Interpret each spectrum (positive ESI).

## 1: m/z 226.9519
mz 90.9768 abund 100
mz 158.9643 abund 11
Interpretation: Likely salt cluster ion: C3H3O6Na4+. Confidence 0.97. It comes off at 37 s.

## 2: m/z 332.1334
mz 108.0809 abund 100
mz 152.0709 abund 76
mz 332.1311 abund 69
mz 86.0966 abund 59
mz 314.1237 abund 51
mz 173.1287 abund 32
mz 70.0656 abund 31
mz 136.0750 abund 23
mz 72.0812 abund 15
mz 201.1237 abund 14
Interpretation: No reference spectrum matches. No confident formula. Mass differences fit H2O to 314.1237, C6H12O6 to 152.0709. It comes off at 39 s.

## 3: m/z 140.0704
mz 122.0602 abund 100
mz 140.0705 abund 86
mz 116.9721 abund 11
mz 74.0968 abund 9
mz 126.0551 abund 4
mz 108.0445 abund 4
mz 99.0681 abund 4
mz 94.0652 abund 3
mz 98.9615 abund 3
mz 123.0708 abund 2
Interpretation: Likely formula C7H9NO2 ([M+H]+, ion C7H10NO2+). Confidence 0.88. It comes off at 39 s.

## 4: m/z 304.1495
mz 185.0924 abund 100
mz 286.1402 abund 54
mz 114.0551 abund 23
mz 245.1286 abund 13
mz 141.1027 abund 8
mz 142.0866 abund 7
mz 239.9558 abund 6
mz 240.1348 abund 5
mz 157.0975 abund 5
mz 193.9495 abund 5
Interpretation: Fragments: 286.1402 C12H20N3O5+, 185.0924 C8H13N2O3+. [M+H]+ of C12H21N3O6, probably Nicotianamine, NC(CCNC(CCN1CCC1C(=O)O)C(=O)O)C(=O)O. Class: Carboxylic acids and derivatives. Confidence 0.74. It comes off at 42 s.
Candidates for C12H21N3O6 [M+H]+, with the chance of each: Nicotianamine, NC(CCNC(CCN1CCC1C(=O)O)C(=O)O)C(=O)O (0.74) | other (0.26)

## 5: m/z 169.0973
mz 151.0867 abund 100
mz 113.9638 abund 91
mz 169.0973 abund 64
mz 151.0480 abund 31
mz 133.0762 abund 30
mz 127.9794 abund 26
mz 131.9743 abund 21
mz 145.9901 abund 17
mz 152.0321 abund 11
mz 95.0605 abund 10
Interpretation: Fragment formulas: 151.0867 C8H11N2O+, 133.0762 C8H9N2+, 95.0605 C5H7N2+. Likely formula C8H12N2O2 ([M+H]+, ion C8H13N2O2+). Some main peaks are unassigned, so the spectrum may be mixed. It comes off at 42 s.

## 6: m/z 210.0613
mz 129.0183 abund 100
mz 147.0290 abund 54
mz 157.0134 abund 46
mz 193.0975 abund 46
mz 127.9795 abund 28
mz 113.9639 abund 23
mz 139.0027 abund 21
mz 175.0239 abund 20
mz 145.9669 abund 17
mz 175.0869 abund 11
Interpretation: [M+NH4]+ of C6H8O7; best candidate, uncertain: Citric acid, O=C(O)CC(O)(CC(=O)O)C(=O)O. This scan alone may not settle the call. Confidence 0.54. It comes off at 44 s.
Candidates for C6H8O7 [M+NH4]+, with the chance of each: Citric acid, O=C(O)CC(O)(CC(=O)O)C(=O)O (0.54) | other (0.46)

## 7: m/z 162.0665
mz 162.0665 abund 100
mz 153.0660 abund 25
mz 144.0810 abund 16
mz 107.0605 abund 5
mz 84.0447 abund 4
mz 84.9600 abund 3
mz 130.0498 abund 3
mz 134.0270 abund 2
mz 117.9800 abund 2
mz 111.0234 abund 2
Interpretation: Best ion formula, uncertain: C8H8N3O+. Another ion of the same compound would help confirm this. It comes off at 51 s.

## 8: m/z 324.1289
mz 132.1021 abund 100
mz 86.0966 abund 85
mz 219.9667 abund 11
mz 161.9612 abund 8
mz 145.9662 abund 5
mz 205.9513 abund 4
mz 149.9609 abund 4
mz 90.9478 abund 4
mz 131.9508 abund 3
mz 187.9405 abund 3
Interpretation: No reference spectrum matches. Formula candidates: C12H22NO9+ (37% of fragment height). It comes off at 52 s.

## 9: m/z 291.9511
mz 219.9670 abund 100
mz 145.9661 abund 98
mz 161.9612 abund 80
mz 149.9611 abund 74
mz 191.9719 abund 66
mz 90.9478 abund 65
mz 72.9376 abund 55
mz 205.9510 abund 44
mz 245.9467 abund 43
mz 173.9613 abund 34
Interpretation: Reads as inorganic or metal-containing ion. Confidence 0.80. It comes off at 52 s.

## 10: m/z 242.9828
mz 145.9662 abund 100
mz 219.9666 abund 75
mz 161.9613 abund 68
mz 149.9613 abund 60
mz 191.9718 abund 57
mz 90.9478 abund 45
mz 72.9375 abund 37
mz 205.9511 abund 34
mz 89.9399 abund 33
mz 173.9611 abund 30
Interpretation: Reads as inorganic or metal-containing ion. Confidence 0.80. It comes off at 52 s.

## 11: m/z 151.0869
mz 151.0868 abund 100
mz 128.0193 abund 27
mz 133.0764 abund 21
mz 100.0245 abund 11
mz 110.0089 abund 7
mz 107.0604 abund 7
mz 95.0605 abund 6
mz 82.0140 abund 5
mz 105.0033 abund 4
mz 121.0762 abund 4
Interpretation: Peaks explained: 133.0764 C8H9N2+, 107.0604 C6H7N2+. The ion is C8H11N2O+. It comes off at 72 s.

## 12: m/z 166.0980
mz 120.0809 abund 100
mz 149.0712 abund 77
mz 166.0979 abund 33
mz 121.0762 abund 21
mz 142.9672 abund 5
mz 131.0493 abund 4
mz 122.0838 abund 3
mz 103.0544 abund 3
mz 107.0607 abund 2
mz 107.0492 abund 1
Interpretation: Main product ions: 149.0712 C8H9N2O+, 121.0762 C7H9N2+. Likely formula C8H11N3O ([M+H]+, ion C8H12N3O+). It comes off at 77 s.

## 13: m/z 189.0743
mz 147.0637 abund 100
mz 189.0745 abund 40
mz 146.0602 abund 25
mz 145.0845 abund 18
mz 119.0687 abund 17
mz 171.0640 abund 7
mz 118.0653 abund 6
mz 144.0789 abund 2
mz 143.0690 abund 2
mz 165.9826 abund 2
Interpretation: Reads as siloxane background ion. Confidence 0.95. It comes off at 89 s.

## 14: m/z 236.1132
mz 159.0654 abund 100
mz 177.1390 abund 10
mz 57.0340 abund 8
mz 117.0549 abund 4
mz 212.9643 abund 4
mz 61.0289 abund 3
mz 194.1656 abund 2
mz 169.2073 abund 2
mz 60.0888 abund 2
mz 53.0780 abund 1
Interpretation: Main product ions: 159.0654 C7H11O4+, 117.0549 C5H9O3+, 57.0340 C3H5O+. [M+NH4]+ of C9H14O6, probably triacetin, CC(=O)OCC(COC(C)=O)OC(C)=O. Confidence 0.78. It comes off at 302 s.
Candidates for C9H14O6 [M+NH4]+, with the chance of each: triacetin, CC(=O)OCC(COC(C)=O)OC(C)=O (0.78) | other (0.22)

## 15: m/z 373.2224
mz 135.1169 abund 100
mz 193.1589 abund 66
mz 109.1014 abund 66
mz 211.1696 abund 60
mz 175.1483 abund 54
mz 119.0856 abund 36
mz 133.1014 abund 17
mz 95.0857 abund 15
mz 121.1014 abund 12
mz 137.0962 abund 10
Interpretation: Assigned ions: 211.1696 C13H23O2+, 193.1589 C13H21O+, 175.1483 C13H19+, 135.1169 C10H15+, 119.0856 C9H11+, 109.1014 C8H13+. Likely formula C19H32O7 ([M+H]+, ion C19H33O7+). Confidence 0.97. It comes off at 344 s.
Candidates for C19H32O7 [M+H]+, with the chance of each: CC1=CC(=O)CC(C)(C)C1CCC(C)OC1OC(CO)C(O)C(O)C1O (0.12) | other (0.88)

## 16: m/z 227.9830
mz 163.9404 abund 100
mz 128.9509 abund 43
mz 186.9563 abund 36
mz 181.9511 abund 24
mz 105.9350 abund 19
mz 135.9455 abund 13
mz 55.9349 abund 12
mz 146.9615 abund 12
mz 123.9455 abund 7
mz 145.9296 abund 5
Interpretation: Reads as inorganic or metal-containing ion. Confidence 0.80. It comes off at 436 s.

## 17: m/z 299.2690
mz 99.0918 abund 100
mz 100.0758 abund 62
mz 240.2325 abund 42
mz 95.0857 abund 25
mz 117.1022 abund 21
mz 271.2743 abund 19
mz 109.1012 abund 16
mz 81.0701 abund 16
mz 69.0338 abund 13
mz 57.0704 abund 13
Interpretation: Assigned ions: 240.2325 C15H30NO+, 100.0758 C5H10NO+, 99.0918 C5H11N2+, 95.0857 C7H11+. Best ion formula, uncertain: C17H35N2O2+. Confidence 0.84. It comes off at 644 s.
Candidates for C17H34N2O2 [M+H]+, with the chance of each: N-(5-amino-5-oxopentyl)dodecanamide, CCCCCCCCCCCC(=O)NCCCCC(N)=O (0.16) | CCCCCCCCCCCC(=O)NCCCNC(C)=O (in silico) (0.06) | other (0.78)

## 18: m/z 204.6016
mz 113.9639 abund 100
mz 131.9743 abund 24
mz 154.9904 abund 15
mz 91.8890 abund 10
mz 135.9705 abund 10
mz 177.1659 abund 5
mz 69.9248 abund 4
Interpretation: Reads as inorganic or metal-containing ion. Confidence 0.65. It comes off at 658 s.

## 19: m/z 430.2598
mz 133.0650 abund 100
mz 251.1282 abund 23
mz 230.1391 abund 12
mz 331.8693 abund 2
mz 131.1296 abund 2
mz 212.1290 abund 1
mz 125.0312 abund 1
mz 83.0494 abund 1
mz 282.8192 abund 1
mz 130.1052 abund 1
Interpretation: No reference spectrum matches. Formula candidates: C25H36NO5+ (69% of fragment height). Under C25H36NO5+: main product ions: 251.1282 C14H19O4+, 230.1391 C11H20NO4+, 133.0650 C9H9O+. It comes off at 663 s.

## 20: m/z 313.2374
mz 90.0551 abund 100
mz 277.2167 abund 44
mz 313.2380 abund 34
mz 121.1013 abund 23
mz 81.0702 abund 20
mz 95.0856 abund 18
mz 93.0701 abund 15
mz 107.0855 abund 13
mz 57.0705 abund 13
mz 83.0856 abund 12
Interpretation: The ion is C18H33O4+. This scan alone may not settle the call. Confidence 0.98. It comes off at 664 s.

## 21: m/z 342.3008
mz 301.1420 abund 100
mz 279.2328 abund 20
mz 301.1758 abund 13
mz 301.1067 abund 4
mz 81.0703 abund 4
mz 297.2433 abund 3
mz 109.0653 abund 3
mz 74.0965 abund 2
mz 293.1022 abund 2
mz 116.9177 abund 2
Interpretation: Best ion formula, uncertain: C20H40NO3+. This scan alone may not settle the call. Some main peaks are unassigned, so the spectrum may be mixed. It comes off at 678 s.

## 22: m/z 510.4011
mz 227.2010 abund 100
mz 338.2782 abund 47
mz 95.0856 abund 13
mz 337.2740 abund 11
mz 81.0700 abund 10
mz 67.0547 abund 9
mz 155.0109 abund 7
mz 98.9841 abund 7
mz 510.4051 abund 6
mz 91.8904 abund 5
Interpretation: Best ion formula, uncertain: C26H56NO8+. This spectrum alone may not be enough to confirm it. Confidence 0.52. It comes off at 678 s.

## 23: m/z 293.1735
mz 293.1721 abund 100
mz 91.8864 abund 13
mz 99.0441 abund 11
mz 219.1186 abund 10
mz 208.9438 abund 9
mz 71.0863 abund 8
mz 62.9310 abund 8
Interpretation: Best ion formula, uncertain: C15H26NaO4+. This scan alone may not settle the call. It comes off at 685 s.

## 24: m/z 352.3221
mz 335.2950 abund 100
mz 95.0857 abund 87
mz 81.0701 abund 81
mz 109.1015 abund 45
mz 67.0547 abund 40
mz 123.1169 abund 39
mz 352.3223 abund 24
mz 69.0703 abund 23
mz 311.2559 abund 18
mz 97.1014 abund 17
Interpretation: Peaks explained: 335.2950 C22H39O2+, 95.0857 C7H11+. A weak lead: FA 22:3, C22H38O2, [M+NH4]+. Confidence 0.54. It comes off at 704 s.

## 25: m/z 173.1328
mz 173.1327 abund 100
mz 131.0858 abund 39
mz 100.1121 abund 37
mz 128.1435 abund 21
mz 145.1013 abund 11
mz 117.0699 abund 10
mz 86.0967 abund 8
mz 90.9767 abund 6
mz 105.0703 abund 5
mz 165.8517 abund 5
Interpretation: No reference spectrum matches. No confident formula. Mass differences fit C2H4 to 145.1013, C3H6 to 131.0858, C4H8 to 117.0699, C5H8 to 105.0703. It comes off at 724 s.

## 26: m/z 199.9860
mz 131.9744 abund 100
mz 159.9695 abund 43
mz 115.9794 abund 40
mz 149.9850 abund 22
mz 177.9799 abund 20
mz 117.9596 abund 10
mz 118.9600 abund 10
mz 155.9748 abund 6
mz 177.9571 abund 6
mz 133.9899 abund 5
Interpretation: Reads as inorganic or metal-containing ion. Confidence 0.80. It comes off at 848 s.

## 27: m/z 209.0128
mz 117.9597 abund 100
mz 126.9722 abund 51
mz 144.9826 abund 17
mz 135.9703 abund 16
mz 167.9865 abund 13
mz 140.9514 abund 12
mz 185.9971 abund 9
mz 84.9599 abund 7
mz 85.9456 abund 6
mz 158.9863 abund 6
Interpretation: Reads as inorganic or metal-containing ion. Confidence 0.80. It comes off at 852 s.

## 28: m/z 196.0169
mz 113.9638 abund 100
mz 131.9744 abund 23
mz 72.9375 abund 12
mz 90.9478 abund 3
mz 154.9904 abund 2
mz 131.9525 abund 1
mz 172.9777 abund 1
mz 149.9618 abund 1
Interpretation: Reads as inorganic or metal-containing ion. Confidence 0.80. It comes off at 900 s.

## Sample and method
Mass spectrometer: Q Exactive
Study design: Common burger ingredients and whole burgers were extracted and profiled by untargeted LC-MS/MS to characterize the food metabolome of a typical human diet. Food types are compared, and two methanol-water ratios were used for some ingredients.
This injection: material: Fries; method: reverse phase C18, positive ESI, Q Exactive; extract: methanol-water 4:1
Dataset: Burger ingredients common human diet
